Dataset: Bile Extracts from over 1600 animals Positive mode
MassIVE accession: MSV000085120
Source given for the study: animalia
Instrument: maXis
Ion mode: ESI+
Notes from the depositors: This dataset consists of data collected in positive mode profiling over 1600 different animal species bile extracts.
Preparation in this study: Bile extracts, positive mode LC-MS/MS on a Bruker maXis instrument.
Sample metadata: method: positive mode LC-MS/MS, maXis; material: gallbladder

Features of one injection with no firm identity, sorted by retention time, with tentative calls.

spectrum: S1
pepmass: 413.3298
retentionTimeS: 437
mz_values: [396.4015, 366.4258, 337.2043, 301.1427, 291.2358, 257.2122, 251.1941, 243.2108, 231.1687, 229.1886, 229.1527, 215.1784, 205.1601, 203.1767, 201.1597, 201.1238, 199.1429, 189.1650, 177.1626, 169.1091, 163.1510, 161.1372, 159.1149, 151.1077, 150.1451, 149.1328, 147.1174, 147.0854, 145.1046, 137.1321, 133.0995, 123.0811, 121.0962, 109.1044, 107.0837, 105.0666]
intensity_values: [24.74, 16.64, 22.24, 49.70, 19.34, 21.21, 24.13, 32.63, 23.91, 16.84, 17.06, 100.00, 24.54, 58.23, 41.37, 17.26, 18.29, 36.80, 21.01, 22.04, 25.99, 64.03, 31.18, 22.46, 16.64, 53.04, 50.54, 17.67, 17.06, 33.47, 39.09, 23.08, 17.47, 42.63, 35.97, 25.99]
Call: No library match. No confident formula. Low-mass fragments fit 149.1328 C11H17+, 147.1174 C11H15+, 137.1321 C10H17+, 123.0811 C8H11O+, 121.0962 C4H13N2O2+.

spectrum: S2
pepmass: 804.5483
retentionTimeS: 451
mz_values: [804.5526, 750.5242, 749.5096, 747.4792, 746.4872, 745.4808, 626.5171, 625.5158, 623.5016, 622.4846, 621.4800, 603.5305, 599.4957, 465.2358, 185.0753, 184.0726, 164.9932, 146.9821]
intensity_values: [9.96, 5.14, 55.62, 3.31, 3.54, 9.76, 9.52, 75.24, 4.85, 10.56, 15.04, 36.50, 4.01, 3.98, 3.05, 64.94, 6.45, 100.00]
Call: Tentative composition C46H79NO8P+. A better scan would help confirm this.
Peak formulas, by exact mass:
- 184.0726 = C5H15NO4P+
- 745.4808 = C43H70O8P+ (loss of C3H9N)
- 749.5096 = C43H74O8P+ (loss of C3H5N)
- 750.5242 = C46H73NO5P+ (loss of 3 H2O)
- 804.5526 = C46H79NO8P+ (precursor)

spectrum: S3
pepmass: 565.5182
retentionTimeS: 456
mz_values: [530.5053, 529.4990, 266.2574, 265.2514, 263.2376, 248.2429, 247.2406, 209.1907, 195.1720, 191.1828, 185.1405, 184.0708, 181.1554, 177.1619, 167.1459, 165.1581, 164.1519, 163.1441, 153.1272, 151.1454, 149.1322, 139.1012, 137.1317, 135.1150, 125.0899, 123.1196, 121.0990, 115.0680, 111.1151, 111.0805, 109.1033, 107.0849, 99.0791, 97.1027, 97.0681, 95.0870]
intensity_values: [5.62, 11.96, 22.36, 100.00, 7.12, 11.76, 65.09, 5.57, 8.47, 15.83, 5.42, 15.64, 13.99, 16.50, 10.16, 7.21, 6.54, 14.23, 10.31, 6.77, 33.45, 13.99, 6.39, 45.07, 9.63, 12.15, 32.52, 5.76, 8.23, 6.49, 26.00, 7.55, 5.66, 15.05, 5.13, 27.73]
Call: Ion formula C36H69O4+; adduct and structure open. A better scan would help confirm this. Some main peaks are unassigned, so the spectrum may be mixed.

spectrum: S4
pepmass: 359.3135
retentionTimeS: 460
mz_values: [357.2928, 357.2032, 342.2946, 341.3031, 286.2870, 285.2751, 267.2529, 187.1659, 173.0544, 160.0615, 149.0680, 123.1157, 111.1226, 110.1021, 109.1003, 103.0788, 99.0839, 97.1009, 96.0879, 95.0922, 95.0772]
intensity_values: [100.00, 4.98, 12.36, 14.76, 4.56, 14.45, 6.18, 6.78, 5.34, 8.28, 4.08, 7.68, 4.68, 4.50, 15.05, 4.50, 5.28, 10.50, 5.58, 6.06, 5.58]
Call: Tentative composition C21H43O4+. Some main peaks are unassigned, so the spectrum may be mixed.

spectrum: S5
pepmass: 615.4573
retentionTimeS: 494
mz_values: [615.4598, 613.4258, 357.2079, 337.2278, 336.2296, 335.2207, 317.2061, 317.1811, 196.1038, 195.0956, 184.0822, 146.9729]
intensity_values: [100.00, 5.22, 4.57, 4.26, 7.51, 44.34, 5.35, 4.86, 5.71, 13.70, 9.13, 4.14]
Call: Tentative composition C36H64NaO6+. A better scan would help confirm this.
Peak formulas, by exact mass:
- 317.2061 = C18H30NaO3+
- 336.2296 = C20H32O4+•
- 615.4598 = C36H64NaO6+ (precursor)

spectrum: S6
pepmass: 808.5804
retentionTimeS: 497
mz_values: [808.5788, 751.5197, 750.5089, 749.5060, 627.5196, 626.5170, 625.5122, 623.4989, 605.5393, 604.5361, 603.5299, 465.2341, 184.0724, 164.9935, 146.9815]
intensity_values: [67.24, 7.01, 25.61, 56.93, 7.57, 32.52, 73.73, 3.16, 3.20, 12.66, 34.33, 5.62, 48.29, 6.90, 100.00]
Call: Ion formula C44H84NNaO8P+; adduct and structure open. Likely class: Glycerophospholipids.
Peak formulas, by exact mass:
- 146.9815 = C2H5NaO4P+
- 749.5060 = C41H75NaO8P+ (loss of C3H9N)
- 751.5197 = C41H77NaO8P+ (loss of C3H7N)

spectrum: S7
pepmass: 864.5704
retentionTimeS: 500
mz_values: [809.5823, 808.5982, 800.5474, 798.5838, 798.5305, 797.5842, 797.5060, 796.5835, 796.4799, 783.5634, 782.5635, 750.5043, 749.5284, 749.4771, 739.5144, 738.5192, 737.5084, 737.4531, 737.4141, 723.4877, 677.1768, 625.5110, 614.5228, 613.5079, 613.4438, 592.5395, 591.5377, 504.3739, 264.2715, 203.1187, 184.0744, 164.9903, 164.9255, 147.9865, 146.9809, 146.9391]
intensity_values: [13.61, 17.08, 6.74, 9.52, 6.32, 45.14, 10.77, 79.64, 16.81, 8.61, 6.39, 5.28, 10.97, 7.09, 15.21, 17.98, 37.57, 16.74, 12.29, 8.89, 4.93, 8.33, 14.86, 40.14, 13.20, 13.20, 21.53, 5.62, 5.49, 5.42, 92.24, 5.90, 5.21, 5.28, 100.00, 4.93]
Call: Tentatively the lipid PC 40:7;O2 (C48H82NO10P, [M+H]+).
Peak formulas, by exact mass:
- 146.9809 = C3HNO6+•
- 592.5395 = C34H75NO4P+
- 614.5228 = C36H73NO4P+
- 737.5084 = C42H74O8P+ (loss of C6H9NO2)
- 749.4771 = C42H70O9P+ (loss of C6H13NO)
- 750.5043 = C42H73NO8P+ (loss of C6H10O2)
- 782.5635 = C44H81NO8P+ (loss of C4H2O2)
- 797.5060 = C47H74O8P+ (loss of CH9NO2)
- 798.5305 = C43H77NO10P+ (loss of C5H6)
- 800.5474 = C43H79NO10P+ (loss of C5H4)

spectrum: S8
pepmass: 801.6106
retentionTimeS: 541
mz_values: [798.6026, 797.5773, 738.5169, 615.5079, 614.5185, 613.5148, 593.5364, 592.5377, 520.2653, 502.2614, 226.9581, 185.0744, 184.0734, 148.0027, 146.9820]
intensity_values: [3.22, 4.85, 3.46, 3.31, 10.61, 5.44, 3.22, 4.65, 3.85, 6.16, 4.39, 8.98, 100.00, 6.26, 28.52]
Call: Tentative composition C44H86N2O8P+. Likely class: Glycerophospholipids.
Peak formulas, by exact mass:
- 184.0734 = C5H15NO4P+
- 592.5377 = C34H75NO4P+

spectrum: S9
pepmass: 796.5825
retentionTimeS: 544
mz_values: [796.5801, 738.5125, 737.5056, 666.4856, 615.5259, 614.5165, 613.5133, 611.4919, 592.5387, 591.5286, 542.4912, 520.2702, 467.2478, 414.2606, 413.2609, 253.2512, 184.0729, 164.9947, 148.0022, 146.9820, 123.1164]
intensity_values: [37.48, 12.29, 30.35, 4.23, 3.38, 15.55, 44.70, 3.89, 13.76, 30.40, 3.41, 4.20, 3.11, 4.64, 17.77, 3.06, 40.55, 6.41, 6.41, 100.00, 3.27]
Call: Tentative composition C45H83NO8P+.
Peak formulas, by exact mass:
- 164.9947 = C4H6O5P+
- 184.0729 = C5H15NO4P+
- 592.5387 = C34H75NO4P+
- 666.4856 = C38H69NO6P+ (loss of C7H14O2)
- 737.5056 = C42H74O8P+ (loss of C3H9N)
- 796.5801 = C45H83NO8P+ (precursor)

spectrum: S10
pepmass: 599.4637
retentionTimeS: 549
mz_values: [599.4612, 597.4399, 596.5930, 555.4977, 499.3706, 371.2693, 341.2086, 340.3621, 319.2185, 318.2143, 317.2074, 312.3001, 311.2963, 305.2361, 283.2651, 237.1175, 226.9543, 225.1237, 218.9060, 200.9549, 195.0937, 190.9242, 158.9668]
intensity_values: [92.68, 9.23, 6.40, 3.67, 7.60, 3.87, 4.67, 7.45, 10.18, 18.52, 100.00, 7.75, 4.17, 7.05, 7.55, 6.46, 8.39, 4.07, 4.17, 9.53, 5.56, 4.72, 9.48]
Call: Tentative composition C36H64NaO5+.
Peak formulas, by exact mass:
- 225.1237 = C14H18NaO+
- 283.2651 = C18H35O2+
- 311.2963 = C20H39O2+
- 317.2074 = C18H30NaO3+
- 341.2086 = C20H30NaO3+
- 599.4612 = C36H64NaO5+ (precursor)

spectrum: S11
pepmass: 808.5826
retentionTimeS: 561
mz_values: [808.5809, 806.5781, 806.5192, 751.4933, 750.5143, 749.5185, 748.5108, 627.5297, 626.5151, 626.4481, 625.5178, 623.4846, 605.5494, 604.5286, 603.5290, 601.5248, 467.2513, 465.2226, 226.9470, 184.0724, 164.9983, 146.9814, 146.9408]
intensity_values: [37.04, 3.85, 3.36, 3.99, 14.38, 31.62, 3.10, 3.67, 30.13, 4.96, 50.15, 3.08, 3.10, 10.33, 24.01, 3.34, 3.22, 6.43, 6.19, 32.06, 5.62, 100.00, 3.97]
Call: Ion formula C44H84NNaO8P+; adduct and structure open. Likely class: Glycerophospholipids.
Peak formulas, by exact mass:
- 146.9814 = C2H5NaO4P+
- 626.4481 = C33H66NNaO6P+ (loss of C11H18O2)
- 750.5143 = C41H76NaO8P+•

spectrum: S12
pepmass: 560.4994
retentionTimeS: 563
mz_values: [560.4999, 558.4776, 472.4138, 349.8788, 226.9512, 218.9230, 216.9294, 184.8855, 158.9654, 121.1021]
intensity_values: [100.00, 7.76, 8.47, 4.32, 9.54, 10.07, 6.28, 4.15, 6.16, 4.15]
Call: Reads as inorganic or metal-containing ion. A better scan would help confirm this.

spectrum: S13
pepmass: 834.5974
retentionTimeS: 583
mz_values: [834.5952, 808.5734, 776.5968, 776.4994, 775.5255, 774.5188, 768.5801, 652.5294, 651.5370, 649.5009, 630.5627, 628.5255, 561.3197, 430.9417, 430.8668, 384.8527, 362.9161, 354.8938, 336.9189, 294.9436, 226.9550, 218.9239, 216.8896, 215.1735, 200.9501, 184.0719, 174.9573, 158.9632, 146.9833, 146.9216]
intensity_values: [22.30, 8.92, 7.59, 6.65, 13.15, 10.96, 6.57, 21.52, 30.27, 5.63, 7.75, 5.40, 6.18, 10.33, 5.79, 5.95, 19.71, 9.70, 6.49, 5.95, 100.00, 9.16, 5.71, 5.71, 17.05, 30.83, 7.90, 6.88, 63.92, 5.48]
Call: Tentative composition C48H85NO8P+. A better scan would help confirm this.
Peak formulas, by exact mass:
- 146.9833 = C4H4O4P+
- 184.0719 = C5H15NO4P+
- 774.5188 = C45H75O8P+•
- 775.5255 = C45H76O8P+ (loss of C3H9N)
- 776.5968 = C46H83NO6P+ (loss of C2H2O2)
- 834.5952 = C48H85NO8P+ (precursor)

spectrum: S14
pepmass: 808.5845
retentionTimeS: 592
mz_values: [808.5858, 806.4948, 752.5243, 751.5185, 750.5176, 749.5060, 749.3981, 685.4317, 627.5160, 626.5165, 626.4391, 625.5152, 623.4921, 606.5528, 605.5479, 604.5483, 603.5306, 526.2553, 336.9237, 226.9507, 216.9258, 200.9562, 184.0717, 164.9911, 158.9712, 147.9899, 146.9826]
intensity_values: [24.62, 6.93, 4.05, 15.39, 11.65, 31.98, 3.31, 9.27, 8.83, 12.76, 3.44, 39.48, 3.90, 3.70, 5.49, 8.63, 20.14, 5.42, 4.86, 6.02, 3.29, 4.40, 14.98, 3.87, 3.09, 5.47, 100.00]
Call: Ion formula C44H84NNaO8P+; adduct and structure open. Likely class: Glycerophospholipids.
Peak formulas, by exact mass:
- 146.9826 = C2H5NaO4P+
- 200.9562 = C4H3NaO6P+
- 526.2553 = C24H42NNaO8P+
- 749.5060 = C41H75NaO8P+ (loss of C3H9N)
- 750.5176 = C41H76NaO8P+•
- 751.5185 = C41H77NaO8P+ (loss of C3H7N)
- 808.5858 = C44H84NNaO8P+ (precursor)

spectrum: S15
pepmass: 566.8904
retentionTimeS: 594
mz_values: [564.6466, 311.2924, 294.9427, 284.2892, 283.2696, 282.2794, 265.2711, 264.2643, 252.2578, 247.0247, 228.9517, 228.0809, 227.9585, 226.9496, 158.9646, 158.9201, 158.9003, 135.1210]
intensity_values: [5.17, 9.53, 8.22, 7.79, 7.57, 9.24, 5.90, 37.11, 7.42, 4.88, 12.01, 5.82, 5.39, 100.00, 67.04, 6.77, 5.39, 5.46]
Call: Reads as inorganic or metal-containing ion. A better scan would help confirm this.

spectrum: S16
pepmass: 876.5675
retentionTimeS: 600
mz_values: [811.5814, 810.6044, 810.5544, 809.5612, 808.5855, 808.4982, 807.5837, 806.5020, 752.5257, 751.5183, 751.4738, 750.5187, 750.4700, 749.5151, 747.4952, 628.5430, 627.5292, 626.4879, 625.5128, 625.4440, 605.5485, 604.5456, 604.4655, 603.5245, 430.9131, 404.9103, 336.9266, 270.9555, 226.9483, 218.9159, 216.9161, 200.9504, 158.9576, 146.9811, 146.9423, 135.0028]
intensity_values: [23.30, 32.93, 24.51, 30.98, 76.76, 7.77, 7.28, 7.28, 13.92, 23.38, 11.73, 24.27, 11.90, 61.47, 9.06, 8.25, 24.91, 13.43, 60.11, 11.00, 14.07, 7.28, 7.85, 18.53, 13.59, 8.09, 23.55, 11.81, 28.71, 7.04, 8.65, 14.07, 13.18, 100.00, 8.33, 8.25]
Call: Tentative composition C47H84NNaO10P+. This ion alone may not settle the call.
Peak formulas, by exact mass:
- 146.9811 = C2H5NaO4P+
- 809.5612 = C44H83NaO9P+ (loss of C3HNO)
- 811.5814 = C46H84O9P+ (loss of CNNaO)
